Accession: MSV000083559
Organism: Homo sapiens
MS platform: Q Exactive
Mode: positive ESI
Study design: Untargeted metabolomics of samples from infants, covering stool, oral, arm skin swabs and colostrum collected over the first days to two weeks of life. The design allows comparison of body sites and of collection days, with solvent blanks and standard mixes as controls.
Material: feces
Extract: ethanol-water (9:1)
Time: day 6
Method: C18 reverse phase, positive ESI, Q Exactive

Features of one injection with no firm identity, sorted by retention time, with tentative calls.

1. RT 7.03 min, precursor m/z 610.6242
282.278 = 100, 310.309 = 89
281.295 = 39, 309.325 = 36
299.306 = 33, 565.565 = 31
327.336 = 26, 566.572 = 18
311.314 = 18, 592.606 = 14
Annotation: Ion formula probably C38H80N3O2+. This ion alone may not settle the call.
Peak assignments: 565.565 C36H73N2O2+ (C2H7N lost); 327.336 C20H43N2O+; 310.309 C20H40NO+; 309.325 C20H41N2+; 299.306 C18H39N2O+; 282.278 C18H36NO+; 281.295 C18H37N2+

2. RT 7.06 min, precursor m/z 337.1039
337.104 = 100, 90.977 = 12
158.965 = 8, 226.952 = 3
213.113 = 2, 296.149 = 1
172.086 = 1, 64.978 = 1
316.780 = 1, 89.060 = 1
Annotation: Ion formula probably C18H18NaO5+. This ion alone may not settle the call.

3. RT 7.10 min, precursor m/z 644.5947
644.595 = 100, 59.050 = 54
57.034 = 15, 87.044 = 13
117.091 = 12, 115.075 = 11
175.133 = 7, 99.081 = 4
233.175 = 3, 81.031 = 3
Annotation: Likely the lipid Cer 40:1;O2 (C40H79NO3, [M+Na]+). This ion alone may not settle the call.
Peak assignments: 644.595 precursor; 175.133 C9H19O3+; 117.091 C6H13O2+; 115.075 C6H11O2+; 99.081 C6H11O+; 87.044 C4H7O2+; 81.031 C3H6NaO+; 59.050 C3H7O+; 57.034 C3H5O+

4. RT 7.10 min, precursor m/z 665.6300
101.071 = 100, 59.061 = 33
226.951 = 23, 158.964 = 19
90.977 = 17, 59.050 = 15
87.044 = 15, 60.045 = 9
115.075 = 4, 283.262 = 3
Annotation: Fragments with one fitting formula: 101.071 C4H9N2O+, 87.044 C4H7O2+, 60.045 C2H6NO+, 59.061 C2H7N2+, 59.050 C3H7O+.

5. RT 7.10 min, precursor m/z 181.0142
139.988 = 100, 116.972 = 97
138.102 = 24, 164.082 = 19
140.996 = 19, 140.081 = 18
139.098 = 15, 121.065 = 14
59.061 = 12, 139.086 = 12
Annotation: Probably not a sample metabolite as such: nickel adduct ion, NiC6H9N3+.

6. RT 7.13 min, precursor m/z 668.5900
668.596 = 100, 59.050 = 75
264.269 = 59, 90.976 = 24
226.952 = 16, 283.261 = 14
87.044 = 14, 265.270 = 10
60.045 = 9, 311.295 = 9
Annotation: A weak lead: Cer 42:3;O2, C42H79NO3, [M+Na]+. This ion alone may not settle the call.
Peak assignments: 668.596 precursor; 311.295 C20H39O2+; 264.269 C18H34N+; 87.044 C4H7O2+; 60.045 C2H6NO+; 59.050 C3H7O+

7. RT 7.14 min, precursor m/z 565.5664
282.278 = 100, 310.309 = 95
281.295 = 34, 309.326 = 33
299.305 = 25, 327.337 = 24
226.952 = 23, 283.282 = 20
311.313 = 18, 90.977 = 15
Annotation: Likely N-[2-(hexadecanoylamino)ethyl]octadecanamide, CCCCCCCCCCCCCCCCCC(=O)NCCNC(=O)CCCCCCCCCCCCCCC or a close isomer (C36H72N2O2, [M+H]+). Class: Fatty Acyls.
Peak assignments: 327.337 C20H43N2O+; 310.309 C20H40NO+; 309.326 C20H41N2+; 299.305 C18H39N2O+; 282.278 C18H36NO+; 281.295 C18H37N2+
Possible structures for C36H72N2O2 [M+H]+ (probability): N-[2-(hexadecanoylamino)ethyl]octadecanamide, CCCCCCCCCCCCCCCCCC(=O)NCCNC(=O)CCCCCCCCCCCCCCC 0.73; not listed 0.27

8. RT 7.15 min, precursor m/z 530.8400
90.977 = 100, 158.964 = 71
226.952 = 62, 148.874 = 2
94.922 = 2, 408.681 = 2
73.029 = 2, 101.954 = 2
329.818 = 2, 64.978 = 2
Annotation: Probably not a sample metabolite as such: salt cluster ion, C5H9O12Cl2Na7K+.

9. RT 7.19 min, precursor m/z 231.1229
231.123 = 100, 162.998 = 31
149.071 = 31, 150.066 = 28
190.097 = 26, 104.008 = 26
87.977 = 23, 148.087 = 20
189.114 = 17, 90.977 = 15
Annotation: Ion formula probably C12H15N4O+. The call may need more than this one scan.
Peak assignments: 231.123 precursor; 190.097 C10H12N3O+ (C2H3N lost); 189.114 C10H13N4+ (C2H2O lost); 150.066 C7H8N3O+ (C5H7N lost); 149.071 C8H9N2O+ (C4H6N2 lost); 148.087 C8H10N3+ (C4H5NO lost)

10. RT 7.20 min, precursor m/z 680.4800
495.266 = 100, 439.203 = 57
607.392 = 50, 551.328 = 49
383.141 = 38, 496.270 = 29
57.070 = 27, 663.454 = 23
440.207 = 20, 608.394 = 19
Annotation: [M+NH4]+ of C42H63O4P, probably Tris(2,4-di-tert-butylphenyl)phosphate, CC(C)(C)c1ccc(OP(=O)(Oc2ccc(C(C)(C)C)cc2C(C)(C)C)Oc2ccc(C(C)(C)C)cc2C(C)(C)C)c(C(C)(C)C)c1. Class: Organic phosphoric acids and derivatives.
Peak assignments: 663.454 C42H64O4P+ (NH3 lost); 607.392 C38H56O4P+ (C4H11N lost); 551.328 C34H48O4P+; 495.266 C30H40O4P+; 439.203 C26H32O4P+; 383.141 C22H24O4P+; 57.070 C4H9+ (piece *C(C)(C)C)
Possible structures for C42H63O4P [M+NH4]+ (probability): Tris(2,4-di-tert-butylphenyl)phosphate, CC(C)(C)c1ccc(OP(=O)(Oc2ccc(C(C)(C)C)cc2C(C)(C)C)Oc2ccc(C(C)(C)C)cc2C(C)(C)C)c(C(C)(C)C)c1 0.86; not listed 0.14

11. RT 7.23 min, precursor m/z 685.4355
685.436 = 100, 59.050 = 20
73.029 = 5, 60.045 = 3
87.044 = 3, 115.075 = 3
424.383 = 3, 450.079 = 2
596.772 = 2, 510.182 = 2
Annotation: Ion formula C42H63NaO4P+; adduct and structure open. This ion alone may not settle the call.

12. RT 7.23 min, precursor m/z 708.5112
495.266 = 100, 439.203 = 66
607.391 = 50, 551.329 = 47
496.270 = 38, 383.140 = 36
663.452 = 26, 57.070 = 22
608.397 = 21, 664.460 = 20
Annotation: Precursor loses C2H7N to 663.452. Fragments with one fitting formula: 57.070 C4H9+.

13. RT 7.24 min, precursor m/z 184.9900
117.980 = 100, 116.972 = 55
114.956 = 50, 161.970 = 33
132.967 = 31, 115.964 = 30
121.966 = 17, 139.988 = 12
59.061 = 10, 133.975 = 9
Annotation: Likely inorganic or metal-containing ion.

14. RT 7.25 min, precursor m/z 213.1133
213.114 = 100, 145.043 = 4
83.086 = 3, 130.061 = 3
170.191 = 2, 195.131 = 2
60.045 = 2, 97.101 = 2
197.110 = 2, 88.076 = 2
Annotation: Ion formula probably C12H13N4+. This ion alone may not settle the call.

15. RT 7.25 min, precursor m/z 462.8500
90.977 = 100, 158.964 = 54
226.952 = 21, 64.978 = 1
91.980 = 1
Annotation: Probably not a sample metabolite as such: salt cluster ion, C4H8O10Cl2Na6K+.

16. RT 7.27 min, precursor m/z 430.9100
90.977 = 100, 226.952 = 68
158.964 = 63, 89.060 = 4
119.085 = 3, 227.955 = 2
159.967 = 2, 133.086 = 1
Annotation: Likely inorganic or metal-containing ion.

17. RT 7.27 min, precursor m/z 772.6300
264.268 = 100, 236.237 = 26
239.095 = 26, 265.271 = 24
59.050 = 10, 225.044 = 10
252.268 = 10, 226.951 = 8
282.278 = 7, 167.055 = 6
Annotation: Ion C44H86NO9+, likely [M+H]+ of C44H85NO9; structure open.
Peak assignments: 282.278 C18H36NO+; 264.268 C18H34N+; 252.268 C17H34N+; 239.095 C15H13NO2+•; 236.237 C16H30N+; 167.055 C5H11O6+; 59.050 C3H7O+

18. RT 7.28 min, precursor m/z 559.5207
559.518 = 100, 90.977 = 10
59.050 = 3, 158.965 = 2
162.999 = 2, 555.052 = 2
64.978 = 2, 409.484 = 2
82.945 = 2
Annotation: Likely inorganic or metal-containing ion.

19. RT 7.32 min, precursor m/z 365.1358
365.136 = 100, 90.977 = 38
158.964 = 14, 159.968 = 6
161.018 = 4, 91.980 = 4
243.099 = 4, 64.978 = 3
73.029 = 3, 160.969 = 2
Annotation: Ion formula C20H22NaO5+; adduct and structure open. This ion alone may not settle the call.

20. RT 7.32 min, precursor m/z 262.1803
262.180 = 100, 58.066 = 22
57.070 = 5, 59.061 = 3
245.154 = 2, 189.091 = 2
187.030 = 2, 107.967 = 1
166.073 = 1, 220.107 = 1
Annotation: Ion formula probably C16H24NO2+. This scan alone may not settle the call.
Peak assignments: 262.180 precursor; 245.154 C16H21O2+ (NH3 lost); 189.091 C12H13O2+ (C4H11N lost); 58.066 C3H8N+; 57.070 C4H9+

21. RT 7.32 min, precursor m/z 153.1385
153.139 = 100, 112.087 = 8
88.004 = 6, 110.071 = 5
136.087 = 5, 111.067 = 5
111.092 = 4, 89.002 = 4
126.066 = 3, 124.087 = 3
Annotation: Ion formula probably C9H17N2+. This scan alone may not settle the call.

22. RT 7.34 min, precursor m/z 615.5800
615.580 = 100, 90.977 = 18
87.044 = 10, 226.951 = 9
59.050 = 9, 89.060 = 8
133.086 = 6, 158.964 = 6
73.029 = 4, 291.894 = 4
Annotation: Ion formula C38H76N2NaO2+; adduct and structure open. Class: Fatty Acyls. This ion alone may not settle the call.
Peak assignments: 615.580 precursor; 87.044 C4H7O2+; 73.029 C3H5O2+; 59.050 C3H7O+

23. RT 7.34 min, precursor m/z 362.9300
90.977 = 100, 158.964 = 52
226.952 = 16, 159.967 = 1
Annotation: Probably not a sample metabolite as such: salt cluster ion, C2H9O10SNa6+.

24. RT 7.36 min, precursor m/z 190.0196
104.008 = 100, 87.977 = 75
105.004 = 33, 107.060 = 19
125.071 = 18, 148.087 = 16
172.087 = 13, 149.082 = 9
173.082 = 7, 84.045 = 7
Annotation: Not annotated.

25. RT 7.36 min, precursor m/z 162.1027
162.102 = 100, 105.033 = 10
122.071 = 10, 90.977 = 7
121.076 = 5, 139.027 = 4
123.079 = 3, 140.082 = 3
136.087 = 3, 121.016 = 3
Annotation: Ion formula C9H12N3+; adduct and structure open.

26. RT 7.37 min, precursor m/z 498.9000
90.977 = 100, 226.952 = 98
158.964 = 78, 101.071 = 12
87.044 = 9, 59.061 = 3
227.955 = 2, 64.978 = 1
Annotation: Probably not a sample metabolite as such: salt cluster ion, C7H3O10F6Na6+.

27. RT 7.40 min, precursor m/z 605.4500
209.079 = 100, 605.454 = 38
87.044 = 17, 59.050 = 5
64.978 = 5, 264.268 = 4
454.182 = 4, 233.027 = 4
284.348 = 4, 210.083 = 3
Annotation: Ion formula probably C38H62NaO4+. This ion alone may not settle the call.
Peak assignments: 605.454 precursor; 209.079 C9H14NaO4+; 87.044 C4H7O2+; 59.050 C3H7O+

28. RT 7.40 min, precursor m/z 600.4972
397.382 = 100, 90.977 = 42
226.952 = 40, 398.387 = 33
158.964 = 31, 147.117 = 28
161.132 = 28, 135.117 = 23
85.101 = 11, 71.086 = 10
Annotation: Ion C38H66NO4+, likely [M+NH4]+ of C38H62O4; structure open.
Peak assignments: 397.382 C29H49+; 161.132 C12H17+; 147.117 C11H15+; 135.117 C10H15+; 85.101 C6H13+; 71.086 C5H11+
Possible structures for C38H62O4 [M+NH4]+ (probability): CCC(CCC(C)C1CCC2C3CC=C4CC(OC(=O)CC5(CC(=O)O)CCCC5)CCC4(C)C3CCC12C)C(C)C (in silico) 0.11; not listed 0.89

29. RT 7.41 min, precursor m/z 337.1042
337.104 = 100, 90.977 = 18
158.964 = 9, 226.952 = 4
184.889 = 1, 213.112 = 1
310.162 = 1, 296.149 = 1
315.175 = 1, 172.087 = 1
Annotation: Ion formula C18H18NaO5+; adduct and structure open. This ion alone may not settle the call.

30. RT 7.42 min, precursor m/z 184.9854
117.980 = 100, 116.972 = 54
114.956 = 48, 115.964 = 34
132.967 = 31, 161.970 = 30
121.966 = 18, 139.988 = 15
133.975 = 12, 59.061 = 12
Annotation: Likely inorganic or metal-containing ion.

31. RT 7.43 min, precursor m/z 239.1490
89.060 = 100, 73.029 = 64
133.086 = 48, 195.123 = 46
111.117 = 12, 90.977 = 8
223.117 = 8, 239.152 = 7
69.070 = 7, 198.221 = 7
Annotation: [M+H]+ of C10H22O6, probably pentaethylene glycol, OCCOCCOCCOCCOCCO. Class: Organooxygen compounds.
Peak assignments: 223.117 C9H19O6+ (CH4 lost); 195.123 C8H19O5+ (C2H4O lost); 133.086 C6H13O3+ (piece *CCOCCOCCO); 111.117 C8H15+; 89.060 C4H9O2+ (piece *CCOCCO); 73.029 C3H5O2+; 69.070 C5H9+
Possible structures for C10H22O6 [M+H]+ (probability): pentaethylene glycol, OCCOCCOCCOCCOCCO 0.86; not listed 0.14

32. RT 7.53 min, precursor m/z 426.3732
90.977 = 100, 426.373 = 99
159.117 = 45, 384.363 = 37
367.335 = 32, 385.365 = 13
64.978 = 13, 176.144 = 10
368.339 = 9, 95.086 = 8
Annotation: Ion formula probably C29H48NO+. This scan alone may not settle the call.

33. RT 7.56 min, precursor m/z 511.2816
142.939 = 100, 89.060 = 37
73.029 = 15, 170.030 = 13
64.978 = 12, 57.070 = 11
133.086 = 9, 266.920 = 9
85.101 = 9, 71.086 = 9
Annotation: Fragments with one fitting formula: 133.086 C6H13O3+, 89.060 C4H9O2+, 85.101 C6H13+, 73.029 C3H5O2+, 71.086 C5H11+, 57.070 C4H9+. Often a marker: 89.060 (polyethylene glycol unit); isomers are possible.

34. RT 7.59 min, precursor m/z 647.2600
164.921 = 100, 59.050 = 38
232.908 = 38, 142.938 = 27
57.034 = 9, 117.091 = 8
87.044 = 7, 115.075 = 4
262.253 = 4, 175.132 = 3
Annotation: Fragments with one fitting formula: 87.044 C4H7O2+, 59.050 C3H7O+, 57.034 C3H5O+.
